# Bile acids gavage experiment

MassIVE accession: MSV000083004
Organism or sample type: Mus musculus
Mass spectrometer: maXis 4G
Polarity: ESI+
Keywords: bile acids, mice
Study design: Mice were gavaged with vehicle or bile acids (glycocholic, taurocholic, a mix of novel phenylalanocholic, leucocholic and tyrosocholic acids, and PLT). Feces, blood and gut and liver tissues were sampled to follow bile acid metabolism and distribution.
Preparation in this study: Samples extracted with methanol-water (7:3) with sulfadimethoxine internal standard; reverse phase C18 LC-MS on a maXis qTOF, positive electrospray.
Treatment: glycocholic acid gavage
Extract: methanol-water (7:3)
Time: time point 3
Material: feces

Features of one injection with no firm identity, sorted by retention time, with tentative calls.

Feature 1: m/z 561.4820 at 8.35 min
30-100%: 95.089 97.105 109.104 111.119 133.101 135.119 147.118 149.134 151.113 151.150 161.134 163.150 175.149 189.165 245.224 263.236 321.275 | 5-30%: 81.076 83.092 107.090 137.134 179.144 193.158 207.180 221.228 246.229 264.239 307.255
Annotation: Composition C36H65O4+; not identified further. This scan alone may not settle the call. Some main peaks are unassigned, so the spectrum may be mixed.

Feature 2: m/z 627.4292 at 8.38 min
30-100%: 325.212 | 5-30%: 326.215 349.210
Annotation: Candidate ion formulas, none certain: C32H59N4O8+, score 0.09.

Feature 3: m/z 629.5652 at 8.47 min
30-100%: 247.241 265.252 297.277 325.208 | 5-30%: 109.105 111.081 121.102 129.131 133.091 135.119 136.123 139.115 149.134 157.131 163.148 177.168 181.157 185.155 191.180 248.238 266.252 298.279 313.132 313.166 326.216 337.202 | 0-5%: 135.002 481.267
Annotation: Small ions: 163.148 C12H19+, 121.102 C9H13+, 111.081 C7H11O+.

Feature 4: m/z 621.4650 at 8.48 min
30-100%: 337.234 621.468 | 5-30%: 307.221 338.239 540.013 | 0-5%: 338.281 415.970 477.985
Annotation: Best ion formula, uncertain: C35H66NaO7+. This scan alone may not settle the call.
Peaks:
- 621.468 C35H66NaO7+ (precursor)
- 337.234 C18H34NaO4+

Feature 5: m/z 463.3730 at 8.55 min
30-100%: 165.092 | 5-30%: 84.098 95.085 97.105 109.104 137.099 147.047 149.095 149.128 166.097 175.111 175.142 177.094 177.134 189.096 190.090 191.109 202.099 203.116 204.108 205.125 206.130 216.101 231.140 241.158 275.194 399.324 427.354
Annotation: Best ion formula, uncertain: C29H51O4+.

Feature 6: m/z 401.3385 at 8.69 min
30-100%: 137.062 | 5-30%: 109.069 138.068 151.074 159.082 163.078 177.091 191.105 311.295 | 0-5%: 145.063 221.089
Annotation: Best ion formula, uncertain: C27H45O2+. This scan alone may not settle the call. Some main peaks are unassigned, so the spectrum may be mixed.

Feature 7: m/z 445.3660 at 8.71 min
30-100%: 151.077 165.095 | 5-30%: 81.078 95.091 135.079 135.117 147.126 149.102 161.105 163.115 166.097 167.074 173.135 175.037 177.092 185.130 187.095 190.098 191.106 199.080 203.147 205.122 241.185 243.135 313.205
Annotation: Best ion formula, uncertain: C29H49O3+.
Peaks:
- 205.122 C13H17O2+
- 191.106 C12H15O2+
- 177.092 C11H13O2+
- 151.077 C9H11O2+
- 135.117 C10H15+
- 135.079 C9H11O+
Ranked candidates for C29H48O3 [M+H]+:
- CC(=CC(=O)c1c(C)c(O)c(C)c(C)c1O)CCCC(C)CCCC(C)CCCC(C)C 0.14
- Cc1c(C)c2c(c(C)c1O)C(=O)CC(C)(CCCC(C)CCCC(C)CCCC(C)C)O2 0.05
- 6-methoxy-2,5,7,8-tetramethyl-2-pentadecyl-3H-chromen-4-one, CCCCCCCCCCCCCCCC1(C)CC(=O)c2c(C)c(OC)c(C)c(C)c2O1 0.03
- none of these 0.78

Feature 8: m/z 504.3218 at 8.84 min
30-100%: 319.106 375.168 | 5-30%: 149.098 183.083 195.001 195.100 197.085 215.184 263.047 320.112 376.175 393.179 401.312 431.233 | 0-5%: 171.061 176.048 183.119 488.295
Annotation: Best ion formula, uncertain: C31H42N3O3+. This scan alone may not settle the call.
Peaks:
- 431.233 C27H31N2O3+
- 375.168 C23H23N2O3+
- 319.106 C19H15N2O3+
